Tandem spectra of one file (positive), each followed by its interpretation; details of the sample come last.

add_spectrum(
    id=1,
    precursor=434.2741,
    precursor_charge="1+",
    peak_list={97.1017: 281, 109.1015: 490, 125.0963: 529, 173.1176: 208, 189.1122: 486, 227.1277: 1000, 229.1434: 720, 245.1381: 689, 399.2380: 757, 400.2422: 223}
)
Likely formula C21H36O8 ([M+NH4]+, ion C21H40NO8+). Retention 4.3 min.
Annotated peaks: 97.1017 C7H13+; 109.1015 C8H13+; 173.1176 C9H17O3+; 189.1122 C9H17O4+; 227.1277 C12H19O4+; 229.1434 C12H21O4+; 245.1381 C12H21O5+ (C9H19NO3 lost); 399.2380 C21H35O7+ (H2O + NH3 lost)

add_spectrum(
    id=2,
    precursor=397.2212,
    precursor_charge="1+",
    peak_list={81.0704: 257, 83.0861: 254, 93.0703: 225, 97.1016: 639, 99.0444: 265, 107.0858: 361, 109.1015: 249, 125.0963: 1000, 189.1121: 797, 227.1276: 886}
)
Tentative formulas, best first: C21H33O7+ (score 0.71, explains 92%). Assuming C21H33O7+: main product ions: 227.1276 C12H19O4+, 189.1121 C9H17O4+, 109.1015 C8H13+, 107.0858 C8H11+, 99.0444 C5H7O2+, 97.1016 C7H13+, 93.0703 C7H9+, 83.0861 C6H11+, 81.0704 C6H9+. Retention 4.1 min.

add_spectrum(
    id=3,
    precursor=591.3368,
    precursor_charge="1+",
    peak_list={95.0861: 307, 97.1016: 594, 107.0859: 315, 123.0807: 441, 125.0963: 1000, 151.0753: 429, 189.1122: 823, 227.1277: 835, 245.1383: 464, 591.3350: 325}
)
Ion formula probably C29H51O12+. This ion alone may not settle the call. Retention 4.3 min.
Annotated peaks: 95.0861 C7H11+; 97.1016 C7H13+; 107.0859 C8H11+; 151.0753 C9H11O2+; 189.1122 C9H17O4+; 227.1277 C12H19O4+; 245.1383 C12H21O5+; 591.3350 C29H51O12+ precursor

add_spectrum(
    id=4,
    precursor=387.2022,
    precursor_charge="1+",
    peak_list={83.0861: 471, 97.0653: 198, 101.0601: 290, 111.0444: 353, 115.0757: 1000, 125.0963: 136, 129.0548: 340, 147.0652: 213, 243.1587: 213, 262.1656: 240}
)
Tentative formulas, best first: C19H31O8+ (score 0.64, explains 94%); C20H27N4O4+ (score 0.13, explains 94%). Assuming C19H31O8+: peaks explained: 243.1587 C13H23O4+, 147.0652 C6H11O4+, 129.0548 C6H9O3+, 115.0757 C6H11O2+, 111.0444 C6H7O2+, 101.0601 C5H9O2+, 97.0653 C6H9O+, 83.0861 C6H11+. Retention 4.2 min.

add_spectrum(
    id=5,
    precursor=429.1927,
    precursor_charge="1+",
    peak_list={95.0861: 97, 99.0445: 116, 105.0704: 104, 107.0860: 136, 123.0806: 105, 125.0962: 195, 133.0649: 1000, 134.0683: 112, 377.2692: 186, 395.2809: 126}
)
Ion formula probably C24H29O7+. A better scan would help confirm this. Retention 4.1 min.
Annotated peaks: 95.0861 C7H11+; 99.0445 C5H7O2+; 105.0704 C8H9+; 107.0860 C8H11+; 133.0649 C9H9O+

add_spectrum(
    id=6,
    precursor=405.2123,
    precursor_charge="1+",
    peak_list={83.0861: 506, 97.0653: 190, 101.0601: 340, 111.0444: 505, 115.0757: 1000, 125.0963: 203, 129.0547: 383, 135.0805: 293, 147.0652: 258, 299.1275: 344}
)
Tentative formulas, best first: C19H33O9+ (score 0.88, explains 90%). The first would be C19H32O9 as [M+H]+. Assuming C19H33O9+: main product ions: 147.0652 C6H11O4+, 129.0547 C6H9O3+, 115.0757 C6H11O2+, 111.0444 C6H7O2+, 101.0601 C5H9O2+, 97.0653 C6H9O+, 83.0861 C6H11+. Retention 4.3 min.

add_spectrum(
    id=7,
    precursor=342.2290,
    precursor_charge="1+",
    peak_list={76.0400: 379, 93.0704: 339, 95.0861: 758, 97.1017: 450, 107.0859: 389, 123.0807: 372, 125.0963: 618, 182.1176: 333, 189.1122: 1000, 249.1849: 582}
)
A weak lead: FA 16:2;O2 amide of glycine, C18H31NO5, [M+H]+. Retention 4.1 min.
Annotated peaks: 76.0400 C2H6NO2+; 93.0704 C7H9+; 95.0861 C7H11+; 97.1017 C7H13+; 107.0859 C8H11+; 182.1176 C10H16NO2+ (C8H16O3 lost); 189.1122 C9H17O4+ (C9H15NO lost); 249.1849 C16H25O2+ (C2H7NO3 lost)

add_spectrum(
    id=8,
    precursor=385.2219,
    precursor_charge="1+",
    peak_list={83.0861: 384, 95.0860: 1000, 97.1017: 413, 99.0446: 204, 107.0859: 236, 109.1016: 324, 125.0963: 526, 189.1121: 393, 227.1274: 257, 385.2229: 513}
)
Ion formula probably C20H33O7+. This ion alone may not settle the call. Retention 4.1 min.
Annotated peaks: 83.0861 C6H11+; 95.0860 C7H11+; 97.1017 C7H13+; 99.0446 C5H7O2+; 107.0859 C8H11+; 109.1016 C8H13+; 189.1121 C9H17O4+ (C11H16O3 lost); 227.1274 C12H19O4+ (C8H14O3 lost); 385.2229 C20H33O7+ precursor

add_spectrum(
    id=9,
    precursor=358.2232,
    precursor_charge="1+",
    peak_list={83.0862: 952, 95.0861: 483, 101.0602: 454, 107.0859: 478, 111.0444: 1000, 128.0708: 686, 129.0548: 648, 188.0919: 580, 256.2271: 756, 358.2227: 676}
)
Fragments with one fitting formula: 129.0548 C6H9O3+, 128.0708 C6H10NO2+, 111.0444 C6H7O2+, 107.0859 C8H11+, 101.0602 C5H9O2+, 95.0861 C7H11+, 83.0862 C6H11+. Tentative formulas, best first: C18H32NO6+ (score 0.49, explains 88%). Retention 4.1 min.

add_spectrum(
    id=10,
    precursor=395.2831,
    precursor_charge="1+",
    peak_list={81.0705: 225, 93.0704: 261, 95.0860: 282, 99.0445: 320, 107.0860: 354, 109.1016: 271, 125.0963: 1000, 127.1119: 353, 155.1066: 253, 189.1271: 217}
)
Fragments with one fitting formula: 127.1119 C8H15O+, 109.1016 C8H13+, 107.0860 C8H11+, 99.0445 C5H7O2+, 95.0860 C7H11+, 93.0704 C7H9+, 81.0705 C6H9+. Tentative formulas, best first: C20H43O5S+ (score 0.09, explains 91%). Retention 4.3 min.

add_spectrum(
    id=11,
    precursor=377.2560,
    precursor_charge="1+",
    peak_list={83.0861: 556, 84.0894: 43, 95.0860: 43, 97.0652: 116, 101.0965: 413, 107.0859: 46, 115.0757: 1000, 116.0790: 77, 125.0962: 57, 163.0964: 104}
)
Fragments with one fitting formula: 115.0757 C6H11O2+, 101.0965 C6H13O+, 97.0652 C6H9O+, 83.0861 C6H11+. Retention 4.3 min.

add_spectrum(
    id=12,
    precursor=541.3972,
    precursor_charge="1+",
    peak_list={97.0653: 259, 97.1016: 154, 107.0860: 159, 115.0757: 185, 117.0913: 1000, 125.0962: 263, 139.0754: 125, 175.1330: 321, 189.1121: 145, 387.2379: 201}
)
Ion formula probably C27H57O10+. A better scan would help confirm this. Retention 4.2 min.
Possible structures for C27H56O10 [M+H]+ (probability): PPG (9), CC(O)COC(C)COC(C)COC(C)COC(C)COC(C)COC(C)COC(C)COC(C)CO (36%); not listed (64%)
Annotated peaks: 97.0653 C6H9O+; 97.1016 C7H13+; 107.0860 C8H11+; 115.0757 C6H11O2+; 117.0913 C6H13O2+; 139.0754 C8H11O2+; 175.1330 C9H19O3+; 189.1121 C9H17O4+

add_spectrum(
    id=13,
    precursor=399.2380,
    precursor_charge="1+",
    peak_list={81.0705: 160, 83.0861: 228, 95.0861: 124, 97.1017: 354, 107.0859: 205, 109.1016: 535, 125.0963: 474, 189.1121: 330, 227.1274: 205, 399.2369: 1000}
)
Likely formula C21H34O7 ([M+H]+, ion C21H35O7+). Retention 4.3 min.
Annotated peaks: 81.0705 C6H9+; 83.0861 C6H11+; 95.0861 C7H11+; 97.1017 C7H13+; 107.0859 C8H11+; 109.1016 C8H13+; 189.1121 C9H17O4+; 227.1274 C12H19O4+ (C9H16O3 lost); 399.2369 C21H35O7+ precursor

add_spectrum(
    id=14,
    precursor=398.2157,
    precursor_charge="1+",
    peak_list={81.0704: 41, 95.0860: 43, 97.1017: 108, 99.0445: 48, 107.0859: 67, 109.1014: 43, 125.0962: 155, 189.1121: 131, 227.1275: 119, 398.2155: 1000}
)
Fragments with one fitting formula: 109.1014 C8H13+, 107.0859 C8H11+, 99.0445 C5H7O2+, 97.1017 C7H13+, 95.0860 C7H11+, 81.0704 C6H9+. Tentative formulas, best first: C20H32NO7+ (score 0.18, explains 89%). Retention 4.1 min.

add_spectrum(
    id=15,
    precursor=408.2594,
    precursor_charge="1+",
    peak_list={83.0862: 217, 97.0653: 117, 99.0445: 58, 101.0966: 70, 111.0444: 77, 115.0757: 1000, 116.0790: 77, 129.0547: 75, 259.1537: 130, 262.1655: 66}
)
Tentative formulas, best first: C19H38NO8+ (score 0.75, explains 91%). The first would be C19H34O8 as [M+NH4]+. Assuming C19H38NO8+: assigned ions: 262.1655 C12H24NO5+, 259.1537 C13H23O5+, 129.0547 C6H9O3+, 115.0757 C6H11O2+, 111.0444 C6H7O2+, 101.0966 C6H13O+, 99.0445 C5H7O2+, 97.0653 C6H9O+, 83.0862 C6H11+. Retention 4.2 min.

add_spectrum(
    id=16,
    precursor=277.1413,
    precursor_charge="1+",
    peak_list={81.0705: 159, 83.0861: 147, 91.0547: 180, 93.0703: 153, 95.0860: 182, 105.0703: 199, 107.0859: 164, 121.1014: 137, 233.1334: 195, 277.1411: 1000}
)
Likely formula C14H22O4 ([M+Na]+, ion C14H22NaO4+). This ion alone may not settle the call. Retention 4.2 min.
Annotated peaks: 81.0705 C6H9+ (C8H13NaO4 lost); 83.0861 C6H11+ (C8H11NaO4 lost); 91.0547 C7H7+ (C7H15NaO4 lost); 93.0703 C7H9+ (C7H13NaO4 lost); 95.0860 C7H11+ (C7H11NaO4 lost); 105.0703 C8H9+ (C6H13NaO4 lost); 107.0859 C8H11+ (C6H11NaO4 lost); 121.1014 C9H13+ (C5H9NaO4 lost); 277.1411 C14H22NaO4+ precursor

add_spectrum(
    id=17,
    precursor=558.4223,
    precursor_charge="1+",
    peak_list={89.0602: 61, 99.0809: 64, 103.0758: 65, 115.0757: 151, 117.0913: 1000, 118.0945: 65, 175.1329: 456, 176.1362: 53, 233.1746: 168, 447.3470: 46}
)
[M+NH4]+ of C27H56O10; best candidate, uncertain: PPG (9), CC(O)COC(C)COC(C)COC(C)COC(C)COC(C)COC(C)COC(C)COC(C)CO. Likely class: Organooxygen compounds. Retention 4.2 min.
Possible structures for C27H56O10 [M+NH4]+ (probability): PPG (9), CC(O)COC(C)COC(C)COC(C)COC(C)COC(C)COC(C)COC(C)COC(C)CO (65%); not listed (35%)
Annotated peaks: 89.0602 C4H9O2+; 99.0809 C6H11O+; 103.0758 C5H11O2+; 115.0757 C6H11O2+; 117.0913 C6H13O2+; 175.1329 C9H19O3+; 233.1746 C12H25O4+

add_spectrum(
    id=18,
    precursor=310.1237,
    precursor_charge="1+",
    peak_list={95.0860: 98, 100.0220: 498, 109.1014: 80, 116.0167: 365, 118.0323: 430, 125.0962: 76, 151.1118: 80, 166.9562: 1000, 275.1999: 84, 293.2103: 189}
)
Fragments with one fitting formula: 109.1014 C8H13+, 95.0860 C7H11+. Retention 4.2 min.

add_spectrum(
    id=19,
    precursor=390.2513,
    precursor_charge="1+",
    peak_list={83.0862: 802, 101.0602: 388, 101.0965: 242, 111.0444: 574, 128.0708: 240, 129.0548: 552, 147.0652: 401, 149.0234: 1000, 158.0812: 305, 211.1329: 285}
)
Fragments with one fitting formula: 129.0548 C6H9O3+, 128.0708 C6H10NO2+, 111.0444 C6H7O2+, 101.0965 C6H13O+, 101.0602 C5H9O2+, 83.0862 C6H11+. Retention 4.1 min.

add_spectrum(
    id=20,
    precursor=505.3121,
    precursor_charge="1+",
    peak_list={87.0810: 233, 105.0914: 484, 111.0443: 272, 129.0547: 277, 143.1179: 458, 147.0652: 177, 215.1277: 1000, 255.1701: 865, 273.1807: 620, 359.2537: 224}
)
Likely formula C24H44N2O9 ([M+H]+, ion C24H45N2O9+). Retention 4.2 min.
Annotated peaks: 87.0810 C5H11O+; 105.0914 C5H13O2+; 111.0443 C6H7O2+; 129.0547 C6H9O3+; 143.1179 C7H15N2O+; 147.0652 C6H11O4+; 215.1277 C11H19O4+; 255.1701 C13H23N2O3+; 273.1807 C13H25N2O4+; 359.2537 C18H35N2O5+ (C6H10O4 lost)

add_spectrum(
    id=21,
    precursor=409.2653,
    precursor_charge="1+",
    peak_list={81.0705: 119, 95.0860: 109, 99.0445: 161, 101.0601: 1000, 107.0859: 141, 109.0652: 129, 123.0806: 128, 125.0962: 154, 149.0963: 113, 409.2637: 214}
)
Fragments with one fitting formula: 149.0963 C10H13O+, 109.0652 C7H9O+, 107.0859 C8H11+, 101.0601 C5H9O2+, 99.0445 C5H7O2+, 95.0860 C7H11+, 81.0705 C6H9+. Retention 4.0 min.

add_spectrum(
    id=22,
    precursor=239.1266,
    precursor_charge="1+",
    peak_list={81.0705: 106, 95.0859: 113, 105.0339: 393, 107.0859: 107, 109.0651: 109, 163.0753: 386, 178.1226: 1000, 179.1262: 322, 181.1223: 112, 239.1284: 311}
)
Ion formula probably C13H19O4+. Retention 4.0 min.
Annotated peaks: 81.0705 C6H9+ (C7H10O4 lost); 95.0859 C7H11+ (C6H8O4 lost); 105.0339 C7H5O+ (C6H14O3 lost); 107.0859 C8H11+ (C5H8O4 lost); 109.0651 C7H9O+ (C6H10O3 lost); 163.0753 C10H11O2+ (C3H8O2 lost); 181.1223 C11H17O2+ (C2H2O2 lost); 239.1284 C13H19O4+ precursor

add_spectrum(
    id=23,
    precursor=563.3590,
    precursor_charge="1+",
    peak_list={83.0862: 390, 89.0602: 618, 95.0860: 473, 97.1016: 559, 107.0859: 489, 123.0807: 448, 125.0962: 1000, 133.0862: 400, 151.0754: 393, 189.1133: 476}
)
Tentative formulas, best first: C32H51O8+ (score 0.62, explains 96%). Assuming C32H51O8+: main product ions: 189.1133 C9H17O4+, 151.0754 C9H11O2+, 107.0859 C8H11+, 97.1016 C7H13+, 95.0860 C7H11+, 83.0862 C6H11+. Retention 4.2 min.

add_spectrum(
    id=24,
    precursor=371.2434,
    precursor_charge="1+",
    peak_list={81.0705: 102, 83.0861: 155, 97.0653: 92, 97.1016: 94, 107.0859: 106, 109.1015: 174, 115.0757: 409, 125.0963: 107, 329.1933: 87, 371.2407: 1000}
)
Tentative formulas, best first: C20H35O6+ (score 0.87, explains 87%); C21H31N4O2+ (score 0.12, explains 87%). The first would be C20H34O6 as [M+H]+. Assuming C20H35O6+: main product ions: 115.0757 C6H11O2+, 109.1015 C8H13+, 107.0859 C8H11+, 97.1016 C7H13+, 97.0653 C6H9O+, 83.0861 C6H11+, 81.0705 C6H9+. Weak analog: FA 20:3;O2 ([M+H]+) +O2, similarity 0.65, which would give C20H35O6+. Retention 4.2 min.

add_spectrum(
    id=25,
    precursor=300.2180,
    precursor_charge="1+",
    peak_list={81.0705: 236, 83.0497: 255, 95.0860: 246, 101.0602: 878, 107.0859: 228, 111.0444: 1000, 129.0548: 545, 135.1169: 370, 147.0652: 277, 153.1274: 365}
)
Ion formula probably C16H30NO4+. Retention 4.3 min.
Annotated peaks: 81.0705 C6H9+; 83.0497 C5H7O+; 95.0860 C7H11+; 101.0602 C5H9O2+ (C11H21NO2 lost); 107.0859 C8H11+ (C8H19NO4 lost); 111.0444 C6H7O2+ (C10H23NO2 lost); 129.0548 C6H9O3+ (C10H21NO lost); 135.1169 C10H15+ (C6H15NO4 lost); 147.0652 C6H11O4+ (C10H19N lost); 153.1274 C10H17O+ (C6H13NO3 lost)

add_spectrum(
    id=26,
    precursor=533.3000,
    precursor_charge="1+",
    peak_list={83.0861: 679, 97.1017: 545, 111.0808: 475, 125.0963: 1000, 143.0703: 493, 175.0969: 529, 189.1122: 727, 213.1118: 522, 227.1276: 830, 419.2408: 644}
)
Fragments with one fitting formula: 111.0808 C7H11O+, 97.1017 C7H13+, 83.0861 C6H11+. Retention 4.3 min.

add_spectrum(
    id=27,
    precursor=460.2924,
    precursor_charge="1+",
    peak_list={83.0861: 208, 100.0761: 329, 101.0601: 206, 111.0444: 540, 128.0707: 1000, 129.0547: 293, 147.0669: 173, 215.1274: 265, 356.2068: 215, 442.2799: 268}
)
Ion formula probably C23H42NO8+. A better scan would help confirm this. Retention 4.2 min.
Annotated peaks: 83.0861 C6H11+; 101.0601 C5H9O2+; 111.0444 C6H7O2+; 129.0547 C6H9O3+; 215.1274 C11H19O4+; 356.2068 C18H30NO6+ (C5H12O2 lost); 442.2799 C23H40NO7+ (H2O lost)

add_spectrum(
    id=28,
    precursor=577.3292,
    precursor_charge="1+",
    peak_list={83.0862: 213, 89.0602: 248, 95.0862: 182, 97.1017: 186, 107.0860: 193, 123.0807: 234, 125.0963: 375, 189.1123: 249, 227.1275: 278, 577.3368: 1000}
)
Fragments with one fitting formula: 107.0860 C8H11+, 97.1017 C7H13+, 95.0862 C7H11+, 89.0602 C4H9O2+, 83.0862 C6H11+. Possible markers: 89.0602 (polyethylene glycol unit). Retention 4.1 min.

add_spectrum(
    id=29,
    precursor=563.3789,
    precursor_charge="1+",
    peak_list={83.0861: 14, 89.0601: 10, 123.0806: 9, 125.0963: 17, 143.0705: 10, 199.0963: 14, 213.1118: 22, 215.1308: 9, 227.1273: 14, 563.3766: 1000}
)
[M+Na]+ of C27H56O10; a weak lead is PPG (9), CC(O)COC(C)COC(C)COC(C)COC(C)COC(C)COC(C)COC(C)COC(C)CO or something close to it. This ion alone may not settle the call. Retention 4.2 min.
Annotated peaks: 83.0861 C6H11+; 89.0601 C4H9O2+; 143.0705 C7H11O3+; 199.0963 C10H15O4+; 213.1118 C11H17O4+; 227.1273 C12H19O4+; 563.3766 C27H56NaO10+ precursor

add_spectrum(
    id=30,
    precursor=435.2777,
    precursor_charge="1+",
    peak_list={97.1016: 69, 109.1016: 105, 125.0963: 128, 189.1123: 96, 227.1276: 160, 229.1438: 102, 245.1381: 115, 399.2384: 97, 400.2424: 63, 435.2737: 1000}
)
Ion formula C21H40NO8+; adduct and structure open. The selected precursor is its M+1 isotope peak. Retention 4.3 min.

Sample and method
Listed for the study as a whole: Homo sapiens, environmental samples
Instrument: Orbitrap (Q-Exactive)
Study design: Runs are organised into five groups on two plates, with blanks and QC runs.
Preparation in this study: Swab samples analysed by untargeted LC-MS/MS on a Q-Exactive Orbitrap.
This injection: material: swab
